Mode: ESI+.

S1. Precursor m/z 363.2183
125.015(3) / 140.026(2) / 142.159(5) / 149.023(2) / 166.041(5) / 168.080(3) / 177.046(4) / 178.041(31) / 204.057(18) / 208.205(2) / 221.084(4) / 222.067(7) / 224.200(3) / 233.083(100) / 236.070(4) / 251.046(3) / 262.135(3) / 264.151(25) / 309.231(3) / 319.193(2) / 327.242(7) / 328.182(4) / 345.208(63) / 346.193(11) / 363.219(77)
Fragments: 345.208 C21H30ClN2+, 264.151 C16H23ClN+, 233.083 C13H14ClN2+, 178.041 C10H9ClN+. Likely formula C21H31ClN2O ([M+H]+, ion C21H32ClN2O+). RT = 1012 s

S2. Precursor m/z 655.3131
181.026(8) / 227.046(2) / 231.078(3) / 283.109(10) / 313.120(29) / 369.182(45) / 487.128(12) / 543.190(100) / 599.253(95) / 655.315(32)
Tentative formulas, best first: C40H44N2NaO5+ (score 0.21, explains 100%). Precursor loses C4H8 to 599.253. RT = 1016 s

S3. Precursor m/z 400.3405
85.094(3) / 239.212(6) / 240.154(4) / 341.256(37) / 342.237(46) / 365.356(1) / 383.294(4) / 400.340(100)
Best ion formula, uncertain: C23H46NO4+. This scan alone may not settle the call. RT = 1021 s

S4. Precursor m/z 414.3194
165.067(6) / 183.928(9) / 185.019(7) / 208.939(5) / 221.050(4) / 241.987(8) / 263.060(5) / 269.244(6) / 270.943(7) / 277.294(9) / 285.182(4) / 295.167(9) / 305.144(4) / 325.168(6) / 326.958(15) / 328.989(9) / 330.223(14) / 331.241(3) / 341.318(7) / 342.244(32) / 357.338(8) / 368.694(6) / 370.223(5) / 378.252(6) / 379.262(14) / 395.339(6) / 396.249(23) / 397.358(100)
The ion is C23H44NO5+. This scan alone may not settle the call. Some main peaks are unassigned, so the spectrum may be mixed. RT = 1022 s

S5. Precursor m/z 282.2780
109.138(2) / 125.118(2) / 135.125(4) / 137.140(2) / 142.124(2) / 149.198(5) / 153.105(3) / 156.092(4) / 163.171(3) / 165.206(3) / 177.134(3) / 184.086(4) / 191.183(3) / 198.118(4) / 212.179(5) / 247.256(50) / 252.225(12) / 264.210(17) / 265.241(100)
Best ion formula, uncertain: C18H36NO+. RT = 1035 s

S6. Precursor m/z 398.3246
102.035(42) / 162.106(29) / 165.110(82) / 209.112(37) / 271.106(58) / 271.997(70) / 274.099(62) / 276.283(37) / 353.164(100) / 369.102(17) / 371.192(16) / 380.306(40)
Best ion formula, uncertain: C23H44NO4+. This scan alone may not settle the call. RT = 1037 s

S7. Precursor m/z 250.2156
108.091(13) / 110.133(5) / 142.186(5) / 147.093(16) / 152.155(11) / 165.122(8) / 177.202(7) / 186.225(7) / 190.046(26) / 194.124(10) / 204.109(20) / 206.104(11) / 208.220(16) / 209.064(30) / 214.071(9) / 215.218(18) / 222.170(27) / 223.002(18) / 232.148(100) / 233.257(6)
Best ion formula, uncertain: C16H28NO+. This scan alone may not settle the call. Some main peaks are unassigned, so the spectrum may be mixed. RT = 1038 s

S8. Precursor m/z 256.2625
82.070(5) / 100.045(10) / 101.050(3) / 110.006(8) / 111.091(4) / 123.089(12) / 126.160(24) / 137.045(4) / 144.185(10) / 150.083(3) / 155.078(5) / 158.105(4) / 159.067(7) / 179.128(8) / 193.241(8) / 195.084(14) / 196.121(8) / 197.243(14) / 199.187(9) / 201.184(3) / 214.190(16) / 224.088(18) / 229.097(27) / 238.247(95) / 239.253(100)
Best ion formula, uncertain: C16H34NO+. RT = 1040 s

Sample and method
Organism: Mus musculus
MS platform: LTQ Orbitrap Velos
Sample: method: LC-MS/MS lipidomics, positive mode, C18 150 mm; extract: MPLEx chloroform/methanol, lipid phase; strain: C57BL/6J; material: brain cortex; treatment: wild-type West Nile virus; time: 2 days
Dataset: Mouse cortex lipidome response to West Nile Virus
Keywords: omics, lipidomics, WNV
MassIVE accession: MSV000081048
